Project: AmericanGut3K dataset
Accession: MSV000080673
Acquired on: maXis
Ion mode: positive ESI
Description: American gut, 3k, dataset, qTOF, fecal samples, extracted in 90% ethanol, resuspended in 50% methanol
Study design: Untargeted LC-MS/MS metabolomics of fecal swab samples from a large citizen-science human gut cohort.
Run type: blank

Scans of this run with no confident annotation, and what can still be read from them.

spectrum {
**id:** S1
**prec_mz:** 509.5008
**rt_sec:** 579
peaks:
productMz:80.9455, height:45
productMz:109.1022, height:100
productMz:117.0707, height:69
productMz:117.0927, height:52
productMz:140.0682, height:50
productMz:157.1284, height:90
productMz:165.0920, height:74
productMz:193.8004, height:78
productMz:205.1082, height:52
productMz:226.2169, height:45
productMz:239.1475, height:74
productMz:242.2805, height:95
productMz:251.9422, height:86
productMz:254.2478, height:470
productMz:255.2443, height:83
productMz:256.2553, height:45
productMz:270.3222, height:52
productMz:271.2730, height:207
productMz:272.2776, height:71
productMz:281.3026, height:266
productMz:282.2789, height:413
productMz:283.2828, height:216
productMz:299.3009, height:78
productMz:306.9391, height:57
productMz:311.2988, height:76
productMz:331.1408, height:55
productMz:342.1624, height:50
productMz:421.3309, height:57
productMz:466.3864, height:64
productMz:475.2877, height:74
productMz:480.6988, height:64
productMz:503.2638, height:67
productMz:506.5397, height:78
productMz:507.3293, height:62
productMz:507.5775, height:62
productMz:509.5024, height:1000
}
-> Ion formula probably C32H65N2O2+. This scan alone may not settle the call.

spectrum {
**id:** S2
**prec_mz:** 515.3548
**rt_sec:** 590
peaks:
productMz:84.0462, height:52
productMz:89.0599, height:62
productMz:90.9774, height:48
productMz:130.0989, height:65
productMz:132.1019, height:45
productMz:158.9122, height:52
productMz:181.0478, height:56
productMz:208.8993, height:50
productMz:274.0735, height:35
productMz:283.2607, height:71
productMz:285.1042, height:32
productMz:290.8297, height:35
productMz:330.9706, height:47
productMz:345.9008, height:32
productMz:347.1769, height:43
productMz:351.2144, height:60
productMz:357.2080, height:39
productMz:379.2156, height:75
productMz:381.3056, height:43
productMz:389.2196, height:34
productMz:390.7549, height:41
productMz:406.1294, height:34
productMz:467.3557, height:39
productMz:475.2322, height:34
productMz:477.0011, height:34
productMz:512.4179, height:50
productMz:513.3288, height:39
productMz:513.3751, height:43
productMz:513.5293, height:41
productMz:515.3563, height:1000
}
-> Ion formula probably C28H51O8+. This scan alone may not settle the call.

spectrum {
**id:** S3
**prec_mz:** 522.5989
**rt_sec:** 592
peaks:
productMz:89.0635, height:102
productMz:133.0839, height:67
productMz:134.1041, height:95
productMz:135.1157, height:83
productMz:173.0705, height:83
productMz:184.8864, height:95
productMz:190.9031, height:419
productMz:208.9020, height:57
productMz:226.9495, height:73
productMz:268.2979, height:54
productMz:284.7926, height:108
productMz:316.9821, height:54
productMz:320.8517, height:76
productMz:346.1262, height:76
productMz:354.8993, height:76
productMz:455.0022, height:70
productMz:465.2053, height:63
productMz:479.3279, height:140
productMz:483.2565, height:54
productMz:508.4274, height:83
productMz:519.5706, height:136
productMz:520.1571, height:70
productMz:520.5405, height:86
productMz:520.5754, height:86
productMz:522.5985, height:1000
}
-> Ion formula probably C36H76N+. This scan alone may not settle the call.

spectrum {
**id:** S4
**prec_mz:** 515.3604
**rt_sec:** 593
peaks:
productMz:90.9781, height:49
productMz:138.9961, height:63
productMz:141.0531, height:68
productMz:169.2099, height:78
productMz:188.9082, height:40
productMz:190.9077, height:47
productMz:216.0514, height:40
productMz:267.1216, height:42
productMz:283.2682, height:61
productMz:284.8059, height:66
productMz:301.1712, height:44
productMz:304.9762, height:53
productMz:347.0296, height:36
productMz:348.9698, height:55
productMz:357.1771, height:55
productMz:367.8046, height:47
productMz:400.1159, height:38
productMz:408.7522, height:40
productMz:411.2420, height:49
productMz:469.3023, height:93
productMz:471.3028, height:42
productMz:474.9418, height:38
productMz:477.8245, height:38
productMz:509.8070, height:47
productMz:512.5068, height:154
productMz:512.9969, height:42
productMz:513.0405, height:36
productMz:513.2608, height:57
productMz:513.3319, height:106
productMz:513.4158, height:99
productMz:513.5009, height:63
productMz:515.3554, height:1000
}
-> Ion formula probably C28H51O8+. This scan alone may not settle the call.

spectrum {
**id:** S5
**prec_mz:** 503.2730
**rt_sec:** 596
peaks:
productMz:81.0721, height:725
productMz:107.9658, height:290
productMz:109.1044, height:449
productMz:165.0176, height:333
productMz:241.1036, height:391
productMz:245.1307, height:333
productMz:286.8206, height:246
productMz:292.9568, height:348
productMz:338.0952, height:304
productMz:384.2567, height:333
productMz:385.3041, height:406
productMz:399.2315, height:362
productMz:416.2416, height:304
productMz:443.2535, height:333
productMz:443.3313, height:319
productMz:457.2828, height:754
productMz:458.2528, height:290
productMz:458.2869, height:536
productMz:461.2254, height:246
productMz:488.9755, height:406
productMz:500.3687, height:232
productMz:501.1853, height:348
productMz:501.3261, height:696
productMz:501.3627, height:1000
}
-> Precursor loses C3H6 to 461.2254, CH3NO to 458.2528. No confident formula. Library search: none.

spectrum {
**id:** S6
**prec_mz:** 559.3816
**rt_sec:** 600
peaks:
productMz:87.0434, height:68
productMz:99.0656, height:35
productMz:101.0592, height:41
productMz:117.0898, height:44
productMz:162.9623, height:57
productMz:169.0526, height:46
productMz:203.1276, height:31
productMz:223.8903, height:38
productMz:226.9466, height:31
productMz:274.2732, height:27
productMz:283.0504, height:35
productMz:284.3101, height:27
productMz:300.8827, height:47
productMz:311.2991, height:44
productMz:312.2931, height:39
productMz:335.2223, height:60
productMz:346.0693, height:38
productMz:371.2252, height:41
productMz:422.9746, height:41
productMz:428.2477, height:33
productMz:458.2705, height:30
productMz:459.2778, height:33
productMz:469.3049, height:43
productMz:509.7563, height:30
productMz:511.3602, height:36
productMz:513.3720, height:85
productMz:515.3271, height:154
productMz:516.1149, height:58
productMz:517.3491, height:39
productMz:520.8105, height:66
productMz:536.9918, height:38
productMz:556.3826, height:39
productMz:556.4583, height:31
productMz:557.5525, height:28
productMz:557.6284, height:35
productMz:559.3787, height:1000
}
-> Small ions: 99.0656 C3H7N4+, 87.0434 C4H7O2+. No confident formula. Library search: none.

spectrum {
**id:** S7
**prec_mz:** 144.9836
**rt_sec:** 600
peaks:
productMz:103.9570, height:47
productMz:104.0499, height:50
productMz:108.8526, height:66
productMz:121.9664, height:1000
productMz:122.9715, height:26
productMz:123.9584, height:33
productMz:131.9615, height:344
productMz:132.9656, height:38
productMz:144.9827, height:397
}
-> Ion formula probably C5H2N2NaS+. This scan alone may not settle the call. Much of the strong signal is not assigned to this ion.

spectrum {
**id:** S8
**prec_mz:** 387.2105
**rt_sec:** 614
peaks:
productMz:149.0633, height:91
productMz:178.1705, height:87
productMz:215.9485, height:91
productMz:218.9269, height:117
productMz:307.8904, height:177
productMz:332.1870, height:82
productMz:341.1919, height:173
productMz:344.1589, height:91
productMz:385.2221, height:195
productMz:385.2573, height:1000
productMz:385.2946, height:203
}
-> Ion formula probably C22H31N2O2S+. This scan alone may not settle the call.

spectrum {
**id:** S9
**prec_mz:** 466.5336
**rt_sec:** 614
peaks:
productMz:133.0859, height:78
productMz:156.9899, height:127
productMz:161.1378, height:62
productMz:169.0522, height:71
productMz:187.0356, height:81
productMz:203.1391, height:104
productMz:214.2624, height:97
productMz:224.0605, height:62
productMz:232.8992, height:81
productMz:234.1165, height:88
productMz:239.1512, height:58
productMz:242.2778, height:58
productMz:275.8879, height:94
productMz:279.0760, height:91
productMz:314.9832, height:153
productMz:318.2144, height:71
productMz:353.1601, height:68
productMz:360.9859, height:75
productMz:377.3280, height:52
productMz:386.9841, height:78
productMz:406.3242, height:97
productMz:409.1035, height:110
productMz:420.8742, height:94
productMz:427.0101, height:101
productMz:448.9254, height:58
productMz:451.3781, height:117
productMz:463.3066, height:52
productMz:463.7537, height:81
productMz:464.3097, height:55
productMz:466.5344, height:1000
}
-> Ion formula probably C32H68N+.

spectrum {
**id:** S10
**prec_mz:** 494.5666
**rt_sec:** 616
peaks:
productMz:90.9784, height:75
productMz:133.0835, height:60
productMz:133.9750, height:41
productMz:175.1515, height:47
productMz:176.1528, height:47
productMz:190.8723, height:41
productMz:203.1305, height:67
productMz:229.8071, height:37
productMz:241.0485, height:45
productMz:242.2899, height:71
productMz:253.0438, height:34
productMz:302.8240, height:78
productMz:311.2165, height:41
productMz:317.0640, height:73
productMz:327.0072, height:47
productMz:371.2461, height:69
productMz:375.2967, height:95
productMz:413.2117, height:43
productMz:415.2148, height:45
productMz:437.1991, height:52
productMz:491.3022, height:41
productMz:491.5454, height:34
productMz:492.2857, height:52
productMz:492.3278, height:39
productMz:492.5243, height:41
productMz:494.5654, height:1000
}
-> Ion formula probably C34H72N+. This scan alone may not settle the call.

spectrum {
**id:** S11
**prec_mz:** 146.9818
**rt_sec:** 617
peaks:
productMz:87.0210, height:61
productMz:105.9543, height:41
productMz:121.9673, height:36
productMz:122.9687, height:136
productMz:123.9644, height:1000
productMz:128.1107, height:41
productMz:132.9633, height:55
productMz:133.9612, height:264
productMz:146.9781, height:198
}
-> Likely inorganic or metal-containing ion. Confidence 0.80.

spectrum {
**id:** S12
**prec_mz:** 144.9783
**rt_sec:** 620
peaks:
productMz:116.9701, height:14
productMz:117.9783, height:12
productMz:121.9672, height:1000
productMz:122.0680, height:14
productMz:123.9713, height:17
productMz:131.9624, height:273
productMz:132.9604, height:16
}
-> Likely inorganic or metal-containing ion. Confidence 0.80.

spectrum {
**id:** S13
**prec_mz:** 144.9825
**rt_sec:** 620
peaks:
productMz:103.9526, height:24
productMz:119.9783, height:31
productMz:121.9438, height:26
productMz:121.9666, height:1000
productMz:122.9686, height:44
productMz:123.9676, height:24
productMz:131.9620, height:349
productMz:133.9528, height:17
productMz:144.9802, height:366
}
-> Likely inorganic or metal-containing ion. Confidence 0.80.

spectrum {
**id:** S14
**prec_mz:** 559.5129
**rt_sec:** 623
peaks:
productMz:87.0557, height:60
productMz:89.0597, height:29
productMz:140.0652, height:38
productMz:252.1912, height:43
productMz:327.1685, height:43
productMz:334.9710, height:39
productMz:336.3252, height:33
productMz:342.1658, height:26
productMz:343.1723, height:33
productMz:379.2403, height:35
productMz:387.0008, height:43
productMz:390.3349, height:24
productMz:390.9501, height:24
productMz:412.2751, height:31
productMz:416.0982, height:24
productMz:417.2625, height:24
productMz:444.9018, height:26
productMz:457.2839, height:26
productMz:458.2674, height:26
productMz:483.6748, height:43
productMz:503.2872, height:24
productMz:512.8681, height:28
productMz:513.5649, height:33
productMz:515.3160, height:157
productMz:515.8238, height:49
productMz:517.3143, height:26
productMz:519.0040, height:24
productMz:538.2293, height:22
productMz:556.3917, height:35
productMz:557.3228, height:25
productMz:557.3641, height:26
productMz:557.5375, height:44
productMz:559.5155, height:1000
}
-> Small ions: 89.0597 C4H9O2+, 87.0557 C3H7N2O+. Possible markers: 89.0597 (polyethylene glycol unit). No confident formula. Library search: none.

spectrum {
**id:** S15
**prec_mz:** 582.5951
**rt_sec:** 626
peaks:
productMz:87.0435, height:70, ion:C4H7O2+
productMz:117.0951, height:73
productMz:133.0905, height:68
productMz:140.0772, height:70
productMz:157.1253, height:70
productMz:161.1358, height:60
productMz:196.9694, height:88
productMz:200.1159, height:81
productMz:227.7677, height:104
productMz:251.0954, height:99
productMz:281.0460, height:62
productMz:281.2066, height:60
productMz:281.2992, height:86
productMz:282.2783, height:1000, ion:C18H36NO+
productMz:283.2905, height:239
productMz:285.2961, height:62
productMz:299.3080, height:234
productMz:300.2895, height:62, ion:C18H38NO2+
productMz:300.3139, height:91
productMz:315.1097, height:60
productMz:316.3071, height:101
productMz:371.1883, height:70
productMz:402.0273, height:62
productMz:414.9568, height:62
productMz:446.9893, height:99
productMz:499.3547, height:68
productMz:515.0096, height:65
productMz:515.3074, height:75
productMz:521.2691, height:73
productMz:537.5306, height:571
productMz:538.5400, height:283
productMz:539.5621, height:62
productMz:543.0009, height:104
productMz:554.3780, height:88
productMz:579.6780, height:94
productMz:580.5549, height:62
}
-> [M+NH4]+ of C36H72N2O2; a weak lead is N-[2-(hexadecanoylamino)ethyl]octadecanamide, CCCCCCCCCCCCCCCCCC(=O)NCCNC(=O)CCCCCCCCCCCCCCC or something close to it. This scan alone may not settle the call. Confidence 0.67.
Chance of each structure for C36H72N2O2 [M+NH4]+: 0.67 N-[2-(hexadecanoylamino)ethyl]octadecanamide, CCCCCCCCCCCCCCCCCC(=O)NCCNC(=O)CCCCCCCCCCCCCCC; 0.33 none of these

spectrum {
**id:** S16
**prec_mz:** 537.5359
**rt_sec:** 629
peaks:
productMz:254.2494, height:12
productMz:281.2963, height:152, ion:C18H37N2+
productMz:282.2802, height:1000, ion:C18H36NO+
productMz:283.2836, height:223
productMz:284.2843, height:23
productMz:299.3060, height:227, ion:C18H39N2O+
productMz:300.3097, height:49
productMz:327.3448, height:11
productMz:537.5362, height:736, ion:C34H69N2O2+ (precursor)
}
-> [M+H]+ of C34H68N2O2; a weak lead is N-[2-(hexadecanoylamino)ethyl]hexadecanamide, CCCCCCCCCCCCCCCC(=O)NCCNC(=O)CCCCCCCCCCCCCCC or something close to it. Class: Fatty Acyls. Confidence 0.68.
Chance of each structure for C34H68N2O2 [M+H]+: 0.68 N-[2-(hexadecanoylamino)ethyl]hexadecanamide, CCCCCCCCCCCCCCCC(=O)NCCNC(=O)CCCCCCCCCCCCCCC; 0.32 none of these

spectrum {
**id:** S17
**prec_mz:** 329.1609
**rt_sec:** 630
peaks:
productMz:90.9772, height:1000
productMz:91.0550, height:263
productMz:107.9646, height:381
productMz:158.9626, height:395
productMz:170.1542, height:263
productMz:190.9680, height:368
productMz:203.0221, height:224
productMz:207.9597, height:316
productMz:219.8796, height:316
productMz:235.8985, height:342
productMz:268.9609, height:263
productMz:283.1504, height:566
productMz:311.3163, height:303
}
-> Small ions: 170.1542 C10H20NO+, 91.0550 C7H7+. Possible markers: 91.0550 (benzyl or tropylium). No confident formula. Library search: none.
